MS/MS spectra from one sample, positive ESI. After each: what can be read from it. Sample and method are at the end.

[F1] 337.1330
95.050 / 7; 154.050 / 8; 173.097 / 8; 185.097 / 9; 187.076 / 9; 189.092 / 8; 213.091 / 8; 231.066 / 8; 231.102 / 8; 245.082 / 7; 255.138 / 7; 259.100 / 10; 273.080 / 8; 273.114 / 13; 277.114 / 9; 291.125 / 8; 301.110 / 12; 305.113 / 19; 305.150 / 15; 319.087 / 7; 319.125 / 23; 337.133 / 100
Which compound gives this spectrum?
Likely calcium adduct ion: CaC11H26N4O3Cl+. Retention 181 s.

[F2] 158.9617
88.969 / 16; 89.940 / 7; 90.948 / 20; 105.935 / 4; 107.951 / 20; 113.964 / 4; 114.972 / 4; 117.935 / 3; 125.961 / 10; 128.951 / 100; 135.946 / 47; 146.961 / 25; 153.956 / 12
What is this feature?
Likely inorganic or metal-containing ion. Retention 148 s.

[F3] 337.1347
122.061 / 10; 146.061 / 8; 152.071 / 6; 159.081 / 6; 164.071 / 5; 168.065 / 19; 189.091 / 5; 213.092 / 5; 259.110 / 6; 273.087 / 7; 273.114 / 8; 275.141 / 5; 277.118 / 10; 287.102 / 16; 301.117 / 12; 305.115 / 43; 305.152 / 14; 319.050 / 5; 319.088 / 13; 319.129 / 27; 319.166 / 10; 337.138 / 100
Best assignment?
Likely calcium adduct ion: CaC11H27N3O4S+. Retention 166 s.

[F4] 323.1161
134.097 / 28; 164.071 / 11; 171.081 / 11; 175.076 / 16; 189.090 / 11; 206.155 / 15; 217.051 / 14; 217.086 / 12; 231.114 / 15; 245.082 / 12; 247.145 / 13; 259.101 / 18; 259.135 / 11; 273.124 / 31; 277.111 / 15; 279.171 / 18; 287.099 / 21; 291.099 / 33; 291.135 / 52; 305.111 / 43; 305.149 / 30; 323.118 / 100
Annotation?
Losses from the precursor: CH2O2 to 277.111, CH2O2 + H2O to 259.101. Fragments with one fitting formula: 134.097 C9H12N+. Formula: undetermined. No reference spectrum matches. Retention 172 s.

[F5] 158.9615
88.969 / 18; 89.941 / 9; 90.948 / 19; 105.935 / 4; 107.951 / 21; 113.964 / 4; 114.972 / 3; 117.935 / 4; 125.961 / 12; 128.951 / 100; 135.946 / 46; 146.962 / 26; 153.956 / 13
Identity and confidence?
Likely inorganic or metal-containing ion. Retention 154 s.

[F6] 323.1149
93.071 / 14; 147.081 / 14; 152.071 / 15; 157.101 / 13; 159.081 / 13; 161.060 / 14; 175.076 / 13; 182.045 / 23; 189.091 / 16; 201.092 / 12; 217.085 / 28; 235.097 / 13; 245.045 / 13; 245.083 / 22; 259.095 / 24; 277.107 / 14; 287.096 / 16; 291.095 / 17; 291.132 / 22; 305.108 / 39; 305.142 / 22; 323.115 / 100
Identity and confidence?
Losses from the precursor: 2 H2O to 287.096. Fragments with one fitting formula: 157.101 C12H13+, 93.071 C7H9+. Formula: undetermined. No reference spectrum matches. Retention 179 s.

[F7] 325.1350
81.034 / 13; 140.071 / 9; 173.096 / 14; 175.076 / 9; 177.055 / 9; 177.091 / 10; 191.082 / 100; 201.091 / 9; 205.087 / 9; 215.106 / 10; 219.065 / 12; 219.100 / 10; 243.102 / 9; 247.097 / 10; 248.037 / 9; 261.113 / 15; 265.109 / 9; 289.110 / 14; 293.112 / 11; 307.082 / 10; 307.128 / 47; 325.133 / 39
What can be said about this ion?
Likely calcium adduct ion: CaC10H27N3O4S+. Retention 181 s.

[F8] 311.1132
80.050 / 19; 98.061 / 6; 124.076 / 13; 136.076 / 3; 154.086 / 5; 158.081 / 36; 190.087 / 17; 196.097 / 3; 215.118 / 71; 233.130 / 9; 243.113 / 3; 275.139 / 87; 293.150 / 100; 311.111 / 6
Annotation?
The ion is C15H19O7+. This scan alone may not settle the call. Some main peaks are unassigned, so the spectrum may be mixed. Retention 175 s.

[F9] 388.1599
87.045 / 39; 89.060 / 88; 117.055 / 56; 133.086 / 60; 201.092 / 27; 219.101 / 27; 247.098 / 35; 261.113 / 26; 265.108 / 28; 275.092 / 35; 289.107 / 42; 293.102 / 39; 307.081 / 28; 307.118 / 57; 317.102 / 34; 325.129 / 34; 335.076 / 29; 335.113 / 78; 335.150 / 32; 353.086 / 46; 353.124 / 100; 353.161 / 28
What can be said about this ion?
Likely metal adduct ion. Retention 179 s.

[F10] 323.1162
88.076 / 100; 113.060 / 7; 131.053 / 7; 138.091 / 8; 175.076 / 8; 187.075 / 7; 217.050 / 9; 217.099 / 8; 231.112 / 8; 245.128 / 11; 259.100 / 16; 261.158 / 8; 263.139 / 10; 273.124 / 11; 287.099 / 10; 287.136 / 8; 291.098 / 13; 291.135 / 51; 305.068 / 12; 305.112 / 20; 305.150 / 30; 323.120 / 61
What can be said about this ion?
Fragments with one fitting formula: 113.060 C6H9O2+, 88.076 C4H10NO+. Formula: undetermined. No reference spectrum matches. Retention 169 s.

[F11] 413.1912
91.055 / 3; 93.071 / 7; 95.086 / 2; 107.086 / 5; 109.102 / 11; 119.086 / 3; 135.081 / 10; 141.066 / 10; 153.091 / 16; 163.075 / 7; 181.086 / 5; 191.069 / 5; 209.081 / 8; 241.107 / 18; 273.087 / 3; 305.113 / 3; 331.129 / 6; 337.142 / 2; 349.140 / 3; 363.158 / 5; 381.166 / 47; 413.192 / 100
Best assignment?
Losses from the precursor: CH4O to 381.166. Fragments with one fitting formula: 141.066 C6H9N2O2+, 119.086 C9H11+, 109.102 C8H13+, 107.086 C8H11+, 93.071 C7H9+, 91.055 C7H7+. Candidate ion formulas, none certain: C19H29N2O8+ (93% of fragment height). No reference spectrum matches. Retention 159 s.

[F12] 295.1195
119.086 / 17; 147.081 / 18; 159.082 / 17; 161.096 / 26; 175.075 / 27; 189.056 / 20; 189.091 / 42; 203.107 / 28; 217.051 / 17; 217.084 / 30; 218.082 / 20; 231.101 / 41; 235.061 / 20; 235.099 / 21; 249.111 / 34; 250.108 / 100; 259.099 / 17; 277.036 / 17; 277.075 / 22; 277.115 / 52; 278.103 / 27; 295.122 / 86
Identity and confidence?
Likely metal adduct ion. Retention 179 s.

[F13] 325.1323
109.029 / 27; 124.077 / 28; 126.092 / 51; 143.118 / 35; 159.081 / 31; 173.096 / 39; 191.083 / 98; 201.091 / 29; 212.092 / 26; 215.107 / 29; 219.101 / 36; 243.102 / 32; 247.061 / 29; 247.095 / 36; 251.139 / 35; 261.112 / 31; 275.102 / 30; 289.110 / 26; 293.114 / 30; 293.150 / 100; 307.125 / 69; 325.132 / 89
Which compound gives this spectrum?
Likely metal adduct ion. Retention 182 s.

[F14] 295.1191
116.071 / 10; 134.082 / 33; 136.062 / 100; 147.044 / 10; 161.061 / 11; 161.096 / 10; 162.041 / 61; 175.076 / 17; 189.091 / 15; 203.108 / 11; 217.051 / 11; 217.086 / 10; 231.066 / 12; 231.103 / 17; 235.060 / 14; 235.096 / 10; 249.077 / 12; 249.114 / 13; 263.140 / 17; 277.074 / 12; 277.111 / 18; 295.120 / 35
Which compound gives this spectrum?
Tentative composition C15H19O6+. This scan alone may not settle the call. Retention 169 s.

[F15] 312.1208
204.081 / 15 C15H10N+ (CH9NaO4 lost); 232.076 / 19; 233.060 / 4; 235.076 / 8 C16H11O2+ (H8NNaO2 lost); 262.087 / 78; 263.070 / 4; 268.076 / 4; 277.108 / 4; 280.097 / 100 C15H15NNaO3+ (CH4O lost); 312.124 / 16 precursor
Which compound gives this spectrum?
Tentative composition C16H19NNaO4+. Another ion of the same compound would help confirm this. Retention 158 s.

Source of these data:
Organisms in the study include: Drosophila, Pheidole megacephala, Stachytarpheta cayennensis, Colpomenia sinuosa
MS platform: Q Exactive
Preparation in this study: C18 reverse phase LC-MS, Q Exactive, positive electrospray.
This injection: material: seawater dissolved organic matter; method: C18 reverse phase, positive mode, Q Exactive; latitude and longitude as deposited: 21.63 N, 158.05 W; extract: methanol (100%)
Data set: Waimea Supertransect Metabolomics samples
